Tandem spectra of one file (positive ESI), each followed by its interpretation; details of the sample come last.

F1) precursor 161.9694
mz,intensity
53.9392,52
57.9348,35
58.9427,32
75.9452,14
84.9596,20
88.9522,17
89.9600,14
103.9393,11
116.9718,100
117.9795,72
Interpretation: Reads as inorganic or metal-containing ion. Estimated probability 0.80. The spectrum may be mixed. It comes off at 172 s. CE 60.

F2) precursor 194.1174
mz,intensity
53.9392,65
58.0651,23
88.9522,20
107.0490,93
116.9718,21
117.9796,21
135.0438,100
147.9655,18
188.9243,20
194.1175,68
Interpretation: Precursor loses C3H9N to 135.0438. The spectrum may be mixed. It comes off at 180 s. CE 60.

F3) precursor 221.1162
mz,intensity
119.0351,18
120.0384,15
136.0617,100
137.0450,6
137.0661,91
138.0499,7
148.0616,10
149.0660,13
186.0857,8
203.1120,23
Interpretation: Unknown. The spectrum may be mixed. It comes off at 183 s. CE 60.

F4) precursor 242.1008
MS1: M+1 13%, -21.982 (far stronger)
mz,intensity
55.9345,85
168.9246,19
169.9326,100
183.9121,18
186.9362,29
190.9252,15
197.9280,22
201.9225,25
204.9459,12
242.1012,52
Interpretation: Composition C10H13N5NaO+; not identified further. Another ion of the same compound would help confirm this. Some main peaks are unassigned, so the spectrum may be mixed. It comes off at 184 s. CE 60.

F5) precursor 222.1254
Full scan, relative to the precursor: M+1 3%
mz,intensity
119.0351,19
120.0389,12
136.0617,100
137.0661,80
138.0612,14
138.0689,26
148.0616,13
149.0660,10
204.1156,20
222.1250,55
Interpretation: Best ion formula, uncertain: C10H14N5O+. What was isolated is the M+2 isotope of that ion. It comes off at 184 s. CE 60.

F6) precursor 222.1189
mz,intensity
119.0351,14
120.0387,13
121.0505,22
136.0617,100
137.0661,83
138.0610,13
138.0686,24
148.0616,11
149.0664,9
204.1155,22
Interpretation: Not annotated. The spectrum may be mixed. It comes off at 188 s. CE 60.

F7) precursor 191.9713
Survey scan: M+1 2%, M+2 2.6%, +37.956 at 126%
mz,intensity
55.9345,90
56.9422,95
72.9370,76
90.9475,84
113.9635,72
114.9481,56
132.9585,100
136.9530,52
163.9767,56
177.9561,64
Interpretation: Reads as inorganic or metal-containing ion. Estimated probability 0.80. It comes off at 194 s. CE 60.

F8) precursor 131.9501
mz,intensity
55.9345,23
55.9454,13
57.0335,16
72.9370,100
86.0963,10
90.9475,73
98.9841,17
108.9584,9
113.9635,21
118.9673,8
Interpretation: Reads as inorganic or metal-containing ion. Estimated probability 0.80. The spectrum may be mixed. It comes off at 197 s. CE 60.

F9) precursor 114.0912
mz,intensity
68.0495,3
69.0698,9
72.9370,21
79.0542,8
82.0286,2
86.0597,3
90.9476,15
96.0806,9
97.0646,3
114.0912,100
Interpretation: Ion C6H12NO+, likely [M+H]+ of C6H11NO; structure open. The spectrum may be mixed. It comes off at 206 s. CE 60.

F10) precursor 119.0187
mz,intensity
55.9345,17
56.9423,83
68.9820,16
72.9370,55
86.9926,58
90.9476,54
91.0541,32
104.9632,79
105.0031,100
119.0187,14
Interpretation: Probably not a sample metabolite as such: magnesium adduct ion, MgC2H7O4+. Estimated probability 0.82. The spectrum may be mixed. It comes off at 209 s. CE 60.

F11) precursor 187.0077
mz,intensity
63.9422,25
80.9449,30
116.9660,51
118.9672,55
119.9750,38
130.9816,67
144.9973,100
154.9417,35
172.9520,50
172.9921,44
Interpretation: Reads as inorganic or metal-containing ion. Estimated probability 0.80. The spectrum may be mixed. It comes off at 210 s. CE 60.

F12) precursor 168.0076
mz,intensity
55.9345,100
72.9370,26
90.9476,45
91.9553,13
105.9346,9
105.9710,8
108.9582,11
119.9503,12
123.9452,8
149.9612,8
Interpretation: Reads as inorganic or metal-containing ion. Estimated probability 0.80. The spectrum may be mixed. It comes off at 212 s. CE 60.

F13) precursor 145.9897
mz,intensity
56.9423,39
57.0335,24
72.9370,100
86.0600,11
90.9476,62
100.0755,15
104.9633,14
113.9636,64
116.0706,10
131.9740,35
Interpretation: Probably not a sample metabolite as such: iron adduct ion, FeC3H8NO2+. Estimated probability 0.97. The spectrum may be mixed. It comes off at 216 s. CE 60.

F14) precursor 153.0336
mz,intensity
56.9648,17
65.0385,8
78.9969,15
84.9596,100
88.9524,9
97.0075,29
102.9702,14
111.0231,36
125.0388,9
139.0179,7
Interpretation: Precursor loses C2H2O to 111.0231. The spectrum may be mixed. It comes off at 229 s. CE 60.

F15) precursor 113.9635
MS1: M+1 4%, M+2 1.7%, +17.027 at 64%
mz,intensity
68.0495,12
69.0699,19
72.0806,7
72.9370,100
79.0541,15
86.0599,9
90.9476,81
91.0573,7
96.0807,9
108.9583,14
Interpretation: Probably not a sample metabolite as such: iron adduct ion, FeC2H4NO+. Estimated probability 0.97. It comes off at 229 s. CE 60.

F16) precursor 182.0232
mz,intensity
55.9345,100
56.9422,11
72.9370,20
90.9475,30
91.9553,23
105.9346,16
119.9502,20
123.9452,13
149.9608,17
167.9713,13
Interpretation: Reads as inorganic or metal-containing ion. Estimated probability 0.80. The spectrum may be mixed. It comes off at 231 s. CE 60.

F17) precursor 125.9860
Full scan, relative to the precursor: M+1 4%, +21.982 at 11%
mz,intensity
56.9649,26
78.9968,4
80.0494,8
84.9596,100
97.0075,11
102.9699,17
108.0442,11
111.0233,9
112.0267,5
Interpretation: Probably not a sample metabolite as such: calcium adduct ion, CaC3H4NO2+. Estimated probability 0.65. It comes off at 233 s. CE 60.

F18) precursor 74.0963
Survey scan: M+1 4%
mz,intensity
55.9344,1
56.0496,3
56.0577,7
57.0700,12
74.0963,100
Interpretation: Composition C4H12N+; not identified further. May be an in-source fragment. Estimated probability 1.00. It comes off at 234 s. CE 60.
Annotated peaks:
  m/z 74.0963 C4H12N+ (precursor)
  m/z 57.0700 C4H9+ (loss of NH3)

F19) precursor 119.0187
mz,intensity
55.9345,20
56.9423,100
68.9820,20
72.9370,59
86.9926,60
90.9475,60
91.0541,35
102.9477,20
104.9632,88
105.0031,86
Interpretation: Reads as inorganic or metal-containing ion. Estimated probability 0.80. The spectrum may be mixed. It comes off at 237 s. CE 60.

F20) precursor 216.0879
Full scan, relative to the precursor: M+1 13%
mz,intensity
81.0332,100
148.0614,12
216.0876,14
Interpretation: [M+H]+ of C10H9N5O, probably kinetin, c1coc(CNc2[nH]cnc3ncnc2-3)c1. Estimated probability 0.73. It comes off at 239 s. CE 60.
Annotated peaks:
  m/z 216.0876 C10H10N5O+ (precursor)
  m/z 148.0614 C6H6N5+ (piece *CNc1[nH]cnc2ncnc1-2)
  m/z 81.0332 C5H5O+ (piece *Cc1ccco1)
Candidates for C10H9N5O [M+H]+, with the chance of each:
  kinetin, c1coc(CNc2[nH]cnc3ncnc2-3)c1: 73%
  N-(furan-2-ylmethyl)-1H-pyrazolo[5,4-d]pyrimidin-4-amine, c1coc(CN=c2ncnc3[nH][nH]cc2-3)c1: 6%
  other: 21%

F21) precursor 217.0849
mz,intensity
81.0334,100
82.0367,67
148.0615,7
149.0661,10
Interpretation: Best ion formula, uncertain: C13H13O3+. May be an in-source fragment. Estimated probability 0.57. The spectrum may be mixed. It comes off at 240 s. CE 60.
Annotated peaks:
  m/z 81.0334 C5H5O+

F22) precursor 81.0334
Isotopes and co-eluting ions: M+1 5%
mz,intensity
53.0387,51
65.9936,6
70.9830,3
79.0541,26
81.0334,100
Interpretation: Best ion formula, uncertain: C5H5O+. May be an in-source fragment. Estimated probability 0.83. It comes off at 240 s. CE 60.
Annotated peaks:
  m/z 81.0334 C5H5O+ (precursor)
  m/z 53.0387 C4H5+ (loss of CO)

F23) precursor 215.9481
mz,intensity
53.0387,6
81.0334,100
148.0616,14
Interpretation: Reads as inorganic or metal-containing ion. This scan alone may not settle the call. Estimated probability 0.78. The spectrum may be mixed. It comes off at 243 s. CE 60.

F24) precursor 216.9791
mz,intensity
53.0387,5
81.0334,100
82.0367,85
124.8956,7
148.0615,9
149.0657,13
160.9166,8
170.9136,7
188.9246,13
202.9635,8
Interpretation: Reads as inorganic or metal-containing ion. This scan alone may not settle the call. Estimated probability 0.78. The spectrum may be mixed. It comes off at 243 s. CE 60.

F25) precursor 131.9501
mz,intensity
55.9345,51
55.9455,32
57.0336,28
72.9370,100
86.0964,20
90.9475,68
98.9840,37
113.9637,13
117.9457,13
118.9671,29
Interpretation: Reads as inorganic or metal-containing ion. Estimated probability 0.80. The spectrum may be mixed. It comes off at 246 s. CE 60.

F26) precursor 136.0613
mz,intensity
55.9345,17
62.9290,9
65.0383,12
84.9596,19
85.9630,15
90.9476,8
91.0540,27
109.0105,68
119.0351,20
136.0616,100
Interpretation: Composition C5H6N5+; not identified further. May be an in-source fragment. The spectrum may be mixed. It comes off at 250 s. CE 60.

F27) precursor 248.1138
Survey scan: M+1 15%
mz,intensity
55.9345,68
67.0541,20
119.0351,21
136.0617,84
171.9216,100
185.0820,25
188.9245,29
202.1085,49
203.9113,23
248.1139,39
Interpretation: Best ion formula, uncertain: C11H14N5O2+. Some main peaks are unassigned, so the spectrum may be mixed. It comes off at 250 s. CE 60.

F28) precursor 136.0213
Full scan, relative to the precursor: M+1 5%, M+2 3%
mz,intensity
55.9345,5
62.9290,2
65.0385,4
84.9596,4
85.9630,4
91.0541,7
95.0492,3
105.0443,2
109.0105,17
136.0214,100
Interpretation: Composition C7H6NS+; not identified further. It comes off at 252 s. CE 60.

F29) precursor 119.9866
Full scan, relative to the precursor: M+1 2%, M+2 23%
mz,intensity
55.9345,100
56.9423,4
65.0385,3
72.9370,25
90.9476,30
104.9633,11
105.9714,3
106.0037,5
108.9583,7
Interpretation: Reads as inorganic or metal-containing ion. Estimated probability 0.80. It comes off at 255 s. CE 60.

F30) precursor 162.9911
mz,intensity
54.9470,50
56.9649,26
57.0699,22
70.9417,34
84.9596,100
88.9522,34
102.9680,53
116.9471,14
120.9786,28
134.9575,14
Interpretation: Reads as inorganic or metal-containing ion. Estimated probability 0.80. The spectrum may be mixed. It comes off at 257 s. CE 60.

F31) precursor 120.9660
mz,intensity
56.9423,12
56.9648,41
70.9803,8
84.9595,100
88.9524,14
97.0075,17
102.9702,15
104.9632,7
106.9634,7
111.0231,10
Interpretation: Reads as inorganic or metal-containing ion. This scan alone may not settle the call. Estimated probability 0.78. The spectrum may be mixed. It comes off at 258 s. CE 60.

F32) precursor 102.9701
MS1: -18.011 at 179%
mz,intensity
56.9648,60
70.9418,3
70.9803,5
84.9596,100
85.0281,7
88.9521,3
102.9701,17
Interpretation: Probably not a sample metabolite as such: calcium adduct ion, CaCH3O3+. Estimated probability 0.91. It comes off at 259 s. CE 60.

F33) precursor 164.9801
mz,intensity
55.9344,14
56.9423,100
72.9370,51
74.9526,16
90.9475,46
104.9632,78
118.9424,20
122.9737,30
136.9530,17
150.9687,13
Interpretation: Reads as inorganic or metal-containing ion. Estimated probability 0.80. The spectrum may be mixed. It comes off at 259 s. CE 60.

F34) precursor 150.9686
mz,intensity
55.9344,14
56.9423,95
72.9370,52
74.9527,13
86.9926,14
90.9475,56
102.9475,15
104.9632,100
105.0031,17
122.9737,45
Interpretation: Probably not a sample metabolite as such: iron adduct ion, FeC2H7O4+. Estimated probability 0.97. The spectrum may be mixed. It comes off at 269 s. CE 60.

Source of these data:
Mass spectrometer: Thermo Q Exactive Orbitrap
Material: cytokinins mix
Method: positive mode
Run type: standard
Sample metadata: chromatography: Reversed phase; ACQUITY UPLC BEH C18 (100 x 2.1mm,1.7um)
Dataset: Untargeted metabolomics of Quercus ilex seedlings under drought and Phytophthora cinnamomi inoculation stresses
